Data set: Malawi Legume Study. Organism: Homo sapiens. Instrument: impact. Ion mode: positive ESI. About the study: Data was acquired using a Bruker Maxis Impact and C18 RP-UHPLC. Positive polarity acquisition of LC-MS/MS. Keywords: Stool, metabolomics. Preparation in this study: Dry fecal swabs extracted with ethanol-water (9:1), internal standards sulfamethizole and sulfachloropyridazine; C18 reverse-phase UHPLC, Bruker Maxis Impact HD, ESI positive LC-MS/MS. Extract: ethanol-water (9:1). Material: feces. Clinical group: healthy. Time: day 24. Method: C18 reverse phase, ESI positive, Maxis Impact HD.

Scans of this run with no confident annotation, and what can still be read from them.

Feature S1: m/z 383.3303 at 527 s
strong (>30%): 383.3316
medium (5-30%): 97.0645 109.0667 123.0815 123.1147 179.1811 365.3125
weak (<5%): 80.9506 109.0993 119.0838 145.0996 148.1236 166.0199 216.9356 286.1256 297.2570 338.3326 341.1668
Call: Tentative composition C27H43O+. This scan alone may not settle the call.

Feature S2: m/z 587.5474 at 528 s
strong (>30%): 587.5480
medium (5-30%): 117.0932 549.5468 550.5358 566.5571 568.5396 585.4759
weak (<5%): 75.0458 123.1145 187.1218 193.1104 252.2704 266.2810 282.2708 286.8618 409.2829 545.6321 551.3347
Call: Tentative composition C36H72N2NaO2+. This ion alone may not settle the call.

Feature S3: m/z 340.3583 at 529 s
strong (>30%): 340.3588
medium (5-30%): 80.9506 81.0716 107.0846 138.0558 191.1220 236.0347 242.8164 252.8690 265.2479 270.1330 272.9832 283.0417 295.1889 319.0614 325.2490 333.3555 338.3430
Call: Tentative composition C22H46NO+.

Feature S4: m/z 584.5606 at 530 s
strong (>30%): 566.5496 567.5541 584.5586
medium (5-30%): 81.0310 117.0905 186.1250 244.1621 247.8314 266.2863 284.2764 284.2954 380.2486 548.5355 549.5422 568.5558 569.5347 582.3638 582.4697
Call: Ion C36H74NO4+, likely [M+H]+ of C36H73NO4; structure open. Class: Sphingolipids. (p = 0.83).
Assigned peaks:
  584.5586 C36H74NO4+ (precursor)
  566.5496 C36H72NO3+ loss of H2O
  284.2954 C18H38NO+
  117.0905 C6H13O2+

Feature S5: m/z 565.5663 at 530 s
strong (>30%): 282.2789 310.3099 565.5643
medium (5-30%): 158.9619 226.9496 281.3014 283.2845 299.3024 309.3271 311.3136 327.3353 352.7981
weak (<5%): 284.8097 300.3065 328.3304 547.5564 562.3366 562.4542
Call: [M+H]+ of C36H72N2O2; a weak lead is N-[2-(hexadecanoylamino)ethyl]octadecanamide, CCCCCCCCCCCCCCCCCC(=O)NCCNC(=O)CCCCCCCCCCCCCCC or something close to it. This scan alone may not settle the call. (p = 0.69).
Chance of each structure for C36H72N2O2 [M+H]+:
  N-[2-(hexadecanoylamino)ethyl]octadecanamide, CCCCCCCCCCCCCCCCCC(=O)NCCNC(=O)CCCCCCCCCCCCCCC (69%)
  something else (31%)
Assigned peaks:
  565.5643 C36H73N2O2+ (precursor)
  547.5564 C36H71N2O+ loss of H2O
  327.3353 C20H43N2O+
  310.3099 C20H40NO+
  309.3271 C20H41N2+
  282.2789 C18H36NO+

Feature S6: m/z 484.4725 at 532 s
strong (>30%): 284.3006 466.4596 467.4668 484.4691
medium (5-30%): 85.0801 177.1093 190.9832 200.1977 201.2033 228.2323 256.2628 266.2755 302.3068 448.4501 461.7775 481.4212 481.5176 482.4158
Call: Ion C30H62NO3+, likely [M+H]+ of C30H61NO3; structure open. Class: Sphingolipids. (p = 0.81).
Assigned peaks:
  484.4691 C30H62NO3+ (precursor)
  466.4596 C30H60NO2+ loss of H2O
  448.4501 C30H58NO+ loss of 2 H2O
  302.3068 C18H40NO2+ loss of C12H22O
  256.2628 C16H34NO+
  228.2323 C14H30NO+

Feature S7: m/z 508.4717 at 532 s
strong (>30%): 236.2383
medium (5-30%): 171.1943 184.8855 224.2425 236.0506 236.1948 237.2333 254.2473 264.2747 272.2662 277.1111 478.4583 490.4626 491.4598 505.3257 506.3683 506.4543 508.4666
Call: Likely the lipid Cer 32:2;O2 (C32H61NO3, [M+H]+). (p = 0.84).
Assigned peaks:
  508.4666 C32H62NO3+ (precursor)
  490.4626 C32H60NO2+ loss of H2O
  254.2473 C16H32NO+
  236.2383 C16H30N+

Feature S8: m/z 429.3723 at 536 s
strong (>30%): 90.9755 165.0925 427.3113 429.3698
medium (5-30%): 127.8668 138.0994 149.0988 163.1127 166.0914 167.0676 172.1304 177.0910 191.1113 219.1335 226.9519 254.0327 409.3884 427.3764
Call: Tentative composition C29H49O2+. Much of the strong signal is not assigned to this ion.

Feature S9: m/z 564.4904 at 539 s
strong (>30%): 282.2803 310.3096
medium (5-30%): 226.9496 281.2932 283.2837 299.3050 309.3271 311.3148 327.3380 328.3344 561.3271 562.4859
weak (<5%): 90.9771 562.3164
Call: Formula candidates: C37H62N3O+ 0.16. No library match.

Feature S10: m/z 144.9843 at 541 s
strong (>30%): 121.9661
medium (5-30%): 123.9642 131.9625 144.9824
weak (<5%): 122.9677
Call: Tentative composition C5H2N2NaS+. This scan alone may not settle the call. Much of the strong signal is not assigned to this ion.

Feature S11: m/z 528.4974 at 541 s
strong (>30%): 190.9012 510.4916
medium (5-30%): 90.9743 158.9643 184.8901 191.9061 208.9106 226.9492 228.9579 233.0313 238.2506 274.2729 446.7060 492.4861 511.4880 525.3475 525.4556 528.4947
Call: The ion is C32H66NO4+. This scan alone may not settle the call. Much of the strong signal is not assigned to this ion.

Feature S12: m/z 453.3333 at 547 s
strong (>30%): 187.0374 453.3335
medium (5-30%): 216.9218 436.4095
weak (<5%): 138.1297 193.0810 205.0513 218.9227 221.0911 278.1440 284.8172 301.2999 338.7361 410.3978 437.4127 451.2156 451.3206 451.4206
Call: Tentative composition C28H46NaO3+. This scan alone may not settle the call. (p = 0.61).
Assigned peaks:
  453.3335 C28H46NaO3+ (precursor)
  187.0374 C9H8NaO3+

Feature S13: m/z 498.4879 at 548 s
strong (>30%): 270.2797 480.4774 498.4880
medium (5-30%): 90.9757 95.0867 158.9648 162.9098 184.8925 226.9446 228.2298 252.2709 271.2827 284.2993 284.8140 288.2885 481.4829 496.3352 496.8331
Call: Likely the lipid Cer 31:0;O2 (C31H63NO3, [M+H]+).

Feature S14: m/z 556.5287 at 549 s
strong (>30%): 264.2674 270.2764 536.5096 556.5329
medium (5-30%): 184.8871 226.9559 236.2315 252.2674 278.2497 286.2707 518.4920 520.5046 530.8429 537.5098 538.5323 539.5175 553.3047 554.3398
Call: The ion is C34H70NO4+. This scan alone may not settle the call.

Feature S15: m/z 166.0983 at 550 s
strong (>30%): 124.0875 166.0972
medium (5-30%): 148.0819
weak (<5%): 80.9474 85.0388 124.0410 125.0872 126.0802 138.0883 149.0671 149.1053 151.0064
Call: Ion C8H12N3O+, likely [M+H]+ of C8H11N3O; structure open. Class: Organonitrogen compounds. This scan alone may not settle the call. (p = 0.86).
Chance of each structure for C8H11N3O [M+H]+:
  N-(2,5-dimethylpyrimidin-4-yl)acetamide, CC(=O)Nc1nc(C)ncc1C (in silico) (6%)
  N-(2,6-dimethylpyrimidin-4-yl)acetamide, CC(=O)Nc1cc(C)nc(C)n1 (in silico) (5%)
  N-(4,6-dimethylpyrimidin-2-yl)acetamide, CC(=O)Nc1nc(C)cc(C)n1 (5%)
  something else (84%)
Assigned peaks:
  166.0972 C8H12N3O+ (precursor)
  124.0875 C6H10N3+ loss of C2H2O
  85.0388 C3H5N2O+ loss of C5H7N

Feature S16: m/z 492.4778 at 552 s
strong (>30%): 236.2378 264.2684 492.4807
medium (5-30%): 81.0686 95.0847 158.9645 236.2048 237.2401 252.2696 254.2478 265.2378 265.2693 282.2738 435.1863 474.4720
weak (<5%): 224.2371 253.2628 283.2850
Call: The ion is C32H62NO2+. This scan alone may not settle the call. (p = 0.98).
Assigned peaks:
  492.4807 C32H62NO2+ (precursor)
  264.2684 C18H34N+
  254.2478 C16H32NO+
  252.2696 C17H34N+
  236.2378 C16H30N+
  224.2371 C15H30N+
  95.0847 C7H11+

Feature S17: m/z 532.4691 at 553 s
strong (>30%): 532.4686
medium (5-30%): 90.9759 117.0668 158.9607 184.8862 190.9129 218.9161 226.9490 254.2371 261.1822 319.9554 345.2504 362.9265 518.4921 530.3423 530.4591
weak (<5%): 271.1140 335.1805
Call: The ion is C32H63NNaO3+. This ion alone may not settle the call.

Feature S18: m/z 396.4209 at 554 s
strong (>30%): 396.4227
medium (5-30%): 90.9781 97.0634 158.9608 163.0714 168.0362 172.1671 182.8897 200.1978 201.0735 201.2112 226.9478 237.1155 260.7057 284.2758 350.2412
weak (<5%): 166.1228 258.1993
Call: Tentative composition C26H54NO+. This scan alone may not settle the call.

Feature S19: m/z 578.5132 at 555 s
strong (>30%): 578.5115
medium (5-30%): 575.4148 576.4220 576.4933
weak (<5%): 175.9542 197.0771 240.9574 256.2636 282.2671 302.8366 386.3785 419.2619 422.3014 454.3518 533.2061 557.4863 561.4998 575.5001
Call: The ion is C34H69NNaO4+. This ion alone may not settle the call.

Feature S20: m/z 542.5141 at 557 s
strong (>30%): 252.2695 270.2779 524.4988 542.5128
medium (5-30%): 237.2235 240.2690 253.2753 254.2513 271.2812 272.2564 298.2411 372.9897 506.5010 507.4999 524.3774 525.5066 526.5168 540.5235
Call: The ion is C33H68NO4+. This scan alone may not settle the call.

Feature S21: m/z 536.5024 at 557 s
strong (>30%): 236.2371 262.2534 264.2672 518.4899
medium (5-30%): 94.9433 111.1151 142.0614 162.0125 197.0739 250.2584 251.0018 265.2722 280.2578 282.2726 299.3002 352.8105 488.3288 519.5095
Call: Ion C34H66NO3+, likely [M+H]+ of C34H65NO3; structure open. Class: Sphingolipids. (p = 0.79).
Assigned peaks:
  518.4899 C34H64NO2+ loss of H2O
  264.2672 C18H34N+
  262.2534 C18H32N+
  236.2371 C16H30N+

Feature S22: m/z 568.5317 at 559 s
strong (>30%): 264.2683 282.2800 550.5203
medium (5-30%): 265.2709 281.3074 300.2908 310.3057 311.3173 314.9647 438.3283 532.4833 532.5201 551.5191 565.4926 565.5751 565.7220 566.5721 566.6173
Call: Ion C35H70NO4+, likely [M+H]+ of C35H69NO4; structure open. Class: Sphingolipids. (p = 0.80).
Chance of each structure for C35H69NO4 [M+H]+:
  CCCCCCCCCCCCCC=CC(O)C(CO)NC(=O)CCCCCCCCCCCCCCCOC (33%)
  something else (67%)
Assigned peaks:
  550.5203 C35H68NO3+ loss of H2O
  532.4833 C35H64O3+•
  300.2908 C18H38NO2+
  282.2800 C18H36NO+
  264.2683 C18H34N+

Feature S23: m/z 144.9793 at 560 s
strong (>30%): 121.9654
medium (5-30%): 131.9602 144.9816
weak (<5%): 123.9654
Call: Reads as inorganic or metal-containing ion. (p = 0.80)

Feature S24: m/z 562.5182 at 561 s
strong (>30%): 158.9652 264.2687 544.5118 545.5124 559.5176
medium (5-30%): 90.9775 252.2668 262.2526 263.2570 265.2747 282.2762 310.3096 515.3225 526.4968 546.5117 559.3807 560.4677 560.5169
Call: A weak lead: Cer 36:3;O2, C36H67NO3, [M+H]+.

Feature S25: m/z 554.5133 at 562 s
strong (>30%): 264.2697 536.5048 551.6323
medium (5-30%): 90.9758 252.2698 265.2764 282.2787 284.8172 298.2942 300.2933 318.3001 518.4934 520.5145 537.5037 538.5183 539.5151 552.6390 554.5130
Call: The ion is C34H68NO4+. Much of the strong signal is not assigned to this ion.
